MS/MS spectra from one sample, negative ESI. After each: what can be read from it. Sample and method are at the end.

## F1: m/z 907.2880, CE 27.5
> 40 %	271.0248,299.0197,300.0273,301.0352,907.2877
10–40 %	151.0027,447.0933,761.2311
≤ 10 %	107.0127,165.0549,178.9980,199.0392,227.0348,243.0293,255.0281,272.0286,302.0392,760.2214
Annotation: Ion formula probably C42H51O22-.
Peaks:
199.0392 C12H7O3-
227.0348 C13H7O4-
243.0293 C13H7O5-
300.0273 C15H8O7-•
301.0352 C15H9O7-
447.0933 C21H19O11-
761.2311 C36H41O18-
907.2877 C42H51O22- (precursor)

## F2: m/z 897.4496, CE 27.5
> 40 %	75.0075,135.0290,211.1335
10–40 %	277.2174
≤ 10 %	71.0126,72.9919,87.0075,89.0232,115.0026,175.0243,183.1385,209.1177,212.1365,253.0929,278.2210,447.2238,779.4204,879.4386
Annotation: Ion formula probably C45H69O18-. The call may need more than this one scan.

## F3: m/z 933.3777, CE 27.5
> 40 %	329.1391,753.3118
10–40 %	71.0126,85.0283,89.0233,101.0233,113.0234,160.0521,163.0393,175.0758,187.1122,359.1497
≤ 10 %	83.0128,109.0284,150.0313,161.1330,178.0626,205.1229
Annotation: Small ions: 150.0313 C6H4N3O2-.

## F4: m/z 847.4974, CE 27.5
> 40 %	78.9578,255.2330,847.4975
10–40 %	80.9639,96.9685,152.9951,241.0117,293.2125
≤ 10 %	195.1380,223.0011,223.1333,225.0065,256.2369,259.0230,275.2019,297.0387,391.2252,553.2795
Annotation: Composition C43H76O14P-; not identified further. Class: Glycerophospholipids.
Peaks:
152.9951 C3H6O5P-
223.0011 C6H8O7P-
223.1333 C13H19O3-
241.0117 C6H10O8P-
255.2330 C16H31O2-
259.0230 C6H12O9P-
293.2125 C18H29O3-
391.2252 C19H36O6P-
553.2795 C25H46O11P-
847.4975 C43H76O14P- (precursor)

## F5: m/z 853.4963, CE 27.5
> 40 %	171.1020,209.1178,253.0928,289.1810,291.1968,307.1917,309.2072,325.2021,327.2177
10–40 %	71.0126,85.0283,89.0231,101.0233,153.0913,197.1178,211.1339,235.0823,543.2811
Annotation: Ion formula probably C45H73O15-.
Peaks:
153.0913 C9H13O2-
171.1020 C9H15O3-
197.1178 C11H17O3-
209.1178 C12H17O3-
211.1339 C12H19O3-
235.0823 C9H15O7-
253.0928 C9H17O8-
289.1810 C18H25O3-
291.1968 C18H27O3-
307.1917 C18H27O4-
309.2072 C18H29O4-
325.2021 C18H29O5-
327.2177 C18H31O5-
543.2811 C27H43O11-

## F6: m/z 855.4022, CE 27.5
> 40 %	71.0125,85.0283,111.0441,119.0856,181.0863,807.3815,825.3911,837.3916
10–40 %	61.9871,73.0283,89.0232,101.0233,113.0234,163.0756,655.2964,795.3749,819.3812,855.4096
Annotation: Losses from the precursor: H2O to 837.3916, CH2O to 825.3911, 2 H2O to 819.3812.

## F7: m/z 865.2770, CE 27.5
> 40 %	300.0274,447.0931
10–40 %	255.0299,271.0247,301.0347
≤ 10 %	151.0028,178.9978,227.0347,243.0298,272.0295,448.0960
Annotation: Ion formula probably C40H49O21-.
Peaks:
243.0298 C13H7O5-
300.0274 C15H8O7-•
301.0347 C15H9O7-
447.0931 C21H19O11-

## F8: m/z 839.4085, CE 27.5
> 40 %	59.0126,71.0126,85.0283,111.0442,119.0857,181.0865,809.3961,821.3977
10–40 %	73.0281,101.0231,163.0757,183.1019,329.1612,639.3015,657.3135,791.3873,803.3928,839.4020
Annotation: Losses from the precursor: H2O to 821.3977.

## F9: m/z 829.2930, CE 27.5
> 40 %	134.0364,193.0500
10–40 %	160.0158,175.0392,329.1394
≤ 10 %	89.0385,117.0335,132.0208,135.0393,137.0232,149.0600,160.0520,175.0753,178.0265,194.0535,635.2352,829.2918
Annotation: Ion C41H49O18-, likely [M-H]- of C41H50O18; structure open.
Peaks:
149.0600 C9H9O2-
175.0392 C10H7O3-
193.0500 C10H9O4-
329.1394 C19H21O5-
635.2352 C31H39O14-
829.2918 C41H49O18- (precursor)

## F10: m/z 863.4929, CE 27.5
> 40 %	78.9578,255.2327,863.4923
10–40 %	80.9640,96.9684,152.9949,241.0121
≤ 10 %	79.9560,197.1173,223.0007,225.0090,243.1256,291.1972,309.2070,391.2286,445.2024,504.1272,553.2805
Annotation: Ion formula probably C43H76O15P-.

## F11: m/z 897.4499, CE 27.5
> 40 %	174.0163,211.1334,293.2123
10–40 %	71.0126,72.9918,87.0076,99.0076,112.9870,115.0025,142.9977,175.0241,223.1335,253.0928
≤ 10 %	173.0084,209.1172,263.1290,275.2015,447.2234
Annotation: Ion formula probably C45H69O18-.
Peaks:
173.0084 C6H5O6-
174.0163 C6H6O6-•
175.0241 C6H7O6-
211.1334 C12H19O3-
223.1335 C13H19O3-
253.0928 C9H17O8-
263.1290 C15H19O4-
275.2015 C18H27O2-
293.2123 C18H29O3-
447.2234 C21H35O10-

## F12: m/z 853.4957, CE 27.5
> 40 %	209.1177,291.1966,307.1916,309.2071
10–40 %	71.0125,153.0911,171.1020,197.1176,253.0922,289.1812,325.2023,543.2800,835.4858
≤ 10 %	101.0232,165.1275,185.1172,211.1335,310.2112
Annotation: A weak lead: MGDG 36:6;O5, C45H74O15, [M-H]-.
Peaks:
171.1020 C9H15O3-
197.1176 C11H17O3-
209.1177 C12H17O3-
211.1335 C12H19O3-
253.0922 C9H17O8-
289.1812 C18H25O3-
291.1966 C18H27O3-
307.1916 C18H27O4-
309.2071 C18H29O4-
325.2023 C18H29O5-
543.2800 C27H43O11-
835.4858 C45H71O14- (H2O lost)

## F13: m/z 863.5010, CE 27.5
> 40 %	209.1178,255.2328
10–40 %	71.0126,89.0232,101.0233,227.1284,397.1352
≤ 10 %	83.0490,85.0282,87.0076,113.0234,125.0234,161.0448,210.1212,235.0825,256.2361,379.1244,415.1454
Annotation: Ion formula probably C43H75O17-.
Peaks:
209.1178 C12H17O3-
227.1284 C12H19O4-
235.0825 C9H15O7-
255.2328 C16H31O2-
379.1244 C15H23O11-
397.1352 C15H25O12-
415.1454 C15H27O13-

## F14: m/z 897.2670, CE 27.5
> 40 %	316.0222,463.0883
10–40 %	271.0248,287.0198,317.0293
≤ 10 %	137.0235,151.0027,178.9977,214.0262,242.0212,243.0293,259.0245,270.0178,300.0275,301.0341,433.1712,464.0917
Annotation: Ion formula probably C40H49O23-.
Peaks:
316.0222 C15H8O8-•
433.1712 C19H29O11-
463.0883 C21H19O12-

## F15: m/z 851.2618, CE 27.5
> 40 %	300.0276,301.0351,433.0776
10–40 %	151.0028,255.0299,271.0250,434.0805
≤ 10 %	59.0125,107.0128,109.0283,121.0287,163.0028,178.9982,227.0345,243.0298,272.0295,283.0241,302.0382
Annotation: Ion formula probably C39H47O21-.
Peaks:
243.0298 C13H7O5-
300.0276 C15H8O7-•
301.0351 C15H9O7-
433.0776 C20H17O11-

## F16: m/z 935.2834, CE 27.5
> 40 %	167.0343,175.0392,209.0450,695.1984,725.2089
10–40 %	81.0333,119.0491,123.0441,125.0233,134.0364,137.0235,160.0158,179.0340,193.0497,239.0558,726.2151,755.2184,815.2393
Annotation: Ion formula probably C43H51O23-.
Peaks:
137.0235 C7H5O3-
167.0343 C8H7O4-
175.0392 C10H7O3-
209.0450 C10H9O5-
239.0558 C11H11O6-
695.1984 C35H35O15-
725.2089 C36H37O16-
755.2184 C37H39O17-
815.2393 C39H43O19-

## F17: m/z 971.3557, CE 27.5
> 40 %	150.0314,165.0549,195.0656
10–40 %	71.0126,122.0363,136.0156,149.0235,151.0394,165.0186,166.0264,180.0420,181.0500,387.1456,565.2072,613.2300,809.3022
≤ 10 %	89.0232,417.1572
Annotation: Losses from the precursor: C6H10O5 to 809.3022. Small ions: 166.0264 C6H4N3O3-, 150.0314 C6H4N3O2-, 122.0363 C5H4N3O-.

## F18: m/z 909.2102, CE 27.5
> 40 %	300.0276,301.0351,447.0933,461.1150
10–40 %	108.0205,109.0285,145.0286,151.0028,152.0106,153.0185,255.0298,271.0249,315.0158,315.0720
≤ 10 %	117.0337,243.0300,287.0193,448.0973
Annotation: Ion formula probably C43H41O22-.
Peaks:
117.0337 C8H5O-
152.0106 C7H4O4-•
153.0185 C7H5O4-
243.0300 C13H7O5-
300.0276 C15H8O7-•
301.0351 C15H9O7-
315.0720 C13H15O9-
447.0933 C21H19O11-
461.1150 C15H25O16-

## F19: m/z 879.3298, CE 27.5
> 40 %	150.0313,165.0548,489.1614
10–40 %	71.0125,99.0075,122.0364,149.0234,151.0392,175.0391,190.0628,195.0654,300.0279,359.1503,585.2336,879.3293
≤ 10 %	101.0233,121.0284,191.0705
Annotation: Small ions: 150.0313 C6H4N3O2-, 122.0364 C5H4N3O-.

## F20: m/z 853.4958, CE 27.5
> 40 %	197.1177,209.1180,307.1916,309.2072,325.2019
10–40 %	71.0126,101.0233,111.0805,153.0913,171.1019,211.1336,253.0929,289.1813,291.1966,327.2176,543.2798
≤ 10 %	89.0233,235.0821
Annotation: A weak lead: MGDG 36:6;O5, C45H74O15, [M-H]-.
Peaks:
153.0913 C9H13O2-
171.1019 C9H15O3-
197.1177 C11H17O3-
209.1180 C12H17O3-
211.1336 C12H19O3-
235.0821 C9H15O7-
253.0929 C9H17O8-
289.1813 C18H25O3-
291.1966 C18H27O3-
307.1916 C18H27O4-
309.2072 C18H29O4-
325.2019 C18H29O5-
327.2176 C18H31O5-
543.2798 C27H43O11-

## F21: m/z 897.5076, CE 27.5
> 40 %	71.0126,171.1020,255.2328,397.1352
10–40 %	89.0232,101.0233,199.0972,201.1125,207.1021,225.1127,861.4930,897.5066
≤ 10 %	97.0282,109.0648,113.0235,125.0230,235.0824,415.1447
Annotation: Ion C43H77O19-, likely [M-H]- of C43H78O19; structure open.
Peaks:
171.1020 C9H15O3-
199.0972 C10H15O4-
201.1125 C10H17O4-
207.1021 C12H15O3-
225.1127 C12H17O4-
235.0824 C9H15O7-
255.2328 C16H31O2-
397.1352 C15H25O12-
415.1447 C15H27O13-
897.5066 C43H77O19- (precursor)

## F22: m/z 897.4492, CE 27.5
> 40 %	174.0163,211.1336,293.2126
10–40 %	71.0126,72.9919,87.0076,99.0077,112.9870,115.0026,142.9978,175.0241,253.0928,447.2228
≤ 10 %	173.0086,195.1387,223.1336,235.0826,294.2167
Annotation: Ion formula probably C45H69O18-.
Peaks:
142.9978 C5H3O5-
173.0086 C6H5O6-
174.0163 C6H6O6-•
175.0241 C6H7O6-
195.1387 C12H19O2-
211.1336 C12H19O3-
223.1336 C13H19O3-
235.0826 C9H15O7-
253.0928 C9H17O8-
293.2126 C18H29O3-
447.2228 C21H35O10-

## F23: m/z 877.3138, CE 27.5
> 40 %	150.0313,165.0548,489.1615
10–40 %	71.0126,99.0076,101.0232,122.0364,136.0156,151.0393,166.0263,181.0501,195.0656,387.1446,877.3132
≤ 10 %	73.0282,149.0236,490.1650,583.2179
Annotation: Small ions: 166.0263 C6H4N3O3-, 150.0313 C6H4N3O2-, 122.0364 C5H4N3O-.

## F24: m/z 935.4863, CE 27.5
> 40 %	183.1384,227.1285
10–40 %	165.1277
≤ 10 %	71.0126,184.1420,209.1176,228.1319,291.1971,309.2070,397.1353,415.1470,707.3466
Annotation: Ion formula probably C45H75O20-.
Peaks:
165.1277 C11H17O-
183.1384 C11H19O2-
227.1285 C12H19O4-
309.2070 C18H29O4-

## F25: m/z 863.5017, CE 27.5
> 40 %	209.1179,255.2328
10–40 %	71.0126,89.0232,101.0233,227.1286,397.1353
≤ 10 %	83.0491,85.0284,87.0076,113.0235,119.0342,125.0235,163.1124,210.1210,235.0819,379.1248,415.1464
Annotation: Ion formula probably C43H75O17-.
Peaks:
119.0342 C4H7O4-
125.0235 C6H5O3-
209.1179 C12H17O3-
227.1286 C12H19O4-
235.0819 C9H15O7-
255.2328 C16H31O2-
379.1248 C15H23O11-
397.1353 C15H25O12-
415.1464 C15H27O13-

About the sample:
Organism listed for the study: Albizia julibrissin
Mass spectrometer: Q Exactive
Study: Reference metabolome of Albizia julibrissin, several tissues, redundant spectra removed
